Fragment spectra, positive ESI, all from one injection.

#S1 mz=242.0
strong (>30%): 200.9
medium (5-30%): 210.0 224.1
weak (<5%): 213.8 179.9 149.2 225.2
Likely inorganic or metal-containing ion. (p = 0.65). Retention time: 8.3 min. Collision energy 35.

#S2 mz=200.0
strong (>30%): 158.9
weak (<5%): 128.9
Likely inorganic or metal-containing ion. (p = 0.65). Retention time: 5.6 min. Collision energy 35.

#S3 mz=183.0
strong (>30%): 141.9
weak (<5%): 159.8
Likely inorganic or metal-containing ion. (p = 0.65). Retention time: 7.4 min. Collision energy 35.

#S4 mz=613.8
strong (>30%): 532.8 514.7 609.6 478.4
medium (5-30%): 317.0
Likely inorganic or metal-containing ion. (p = 0.65). Retention time: 7.9 min. Collision energy 35.

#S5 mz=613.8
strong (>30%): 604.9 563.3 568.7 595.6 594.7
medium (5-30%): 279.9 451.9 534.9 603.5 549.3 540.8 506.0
Likely inorganic or metal-containing ion. (p = 0.65). Retention time: 6.1 min. Collision energy 35.

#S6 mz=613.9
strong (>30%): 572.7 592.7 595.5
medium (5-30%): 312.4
Likely inorganic or metal-containing ion. (p = 0.65). Retention time: 7.5 min. Collision energy 35.

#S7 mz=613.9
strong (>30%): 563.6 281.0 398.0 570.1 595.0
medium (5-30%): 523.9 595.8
Likely inorganic or metal-containing ion. (p = 0.65). Retention time: 7.5 min. Collision energy 35.

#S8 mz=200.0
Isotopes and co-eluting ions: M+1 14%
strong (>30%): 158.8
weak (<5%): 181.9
Likely inorganic or metal-containing ion. (p = 0.65). Retention time: 6.2 min. Collision energy 35.

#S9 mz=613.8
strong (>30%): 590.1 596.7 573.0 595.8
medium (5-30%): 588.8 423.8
Likely inorganic or metal-containing ion. (p = 0.65). Retention time: 7.9 min. Collision energy 35.

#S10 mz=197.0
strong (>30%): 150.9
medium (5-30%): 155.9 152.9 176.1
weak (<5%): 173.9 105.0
Likely inorganic or metal-containing ion. (p = 0.65). Retention time: 9.6 min. Collision energy 35.

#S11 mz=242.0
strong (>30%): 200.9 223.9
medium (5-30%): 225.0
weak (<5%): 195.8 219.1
Likely inorganic or metal-containing ion. (p = 0.65). Retention time: 7.9 min. Collision energy 35.

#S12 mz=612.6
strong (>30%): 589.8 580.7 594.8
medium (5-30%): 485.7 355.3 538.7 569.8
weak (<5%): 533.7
Likely inorganic or metal-containing ion. (p = 0.65). Retention time: 6.9 min. Collision energy 35.

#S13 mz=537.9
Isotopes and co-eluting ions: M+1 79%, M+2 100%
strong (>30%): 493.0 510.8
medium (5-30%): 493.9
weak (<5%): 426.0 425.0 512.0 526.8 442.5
Likely inorganic or metal-containing ion. This scan alone may not settle the call. (p = 0.78). Retention time: 9.5 min. Collision energy 35.

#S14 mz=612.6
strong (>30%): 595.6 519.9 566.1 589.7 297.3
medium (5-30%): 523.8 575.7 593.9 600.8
Likely inorganic or metal-containing ion. (p = 0.65). Retention time: 8.1 min. Collision energy 35.

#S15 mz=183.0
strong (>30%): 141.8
Likely inorganic or metal-containing ion. (p = 0.65). Retention time: 6.4 min. Collision energy 35.

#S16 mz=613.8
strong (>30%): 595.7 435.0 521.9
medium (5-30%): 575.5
Likely inorganic or metal-containing ion. (p = 0.65). Retention time: 6.5 min. Collision energy 35.

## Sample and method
Listed for the study as a whole: food metagenome, blank sample
Instrument: LTQ-FT (Thermo Fisher Scientific)
Run details: organism: food metagenome; food: Tofu
Title: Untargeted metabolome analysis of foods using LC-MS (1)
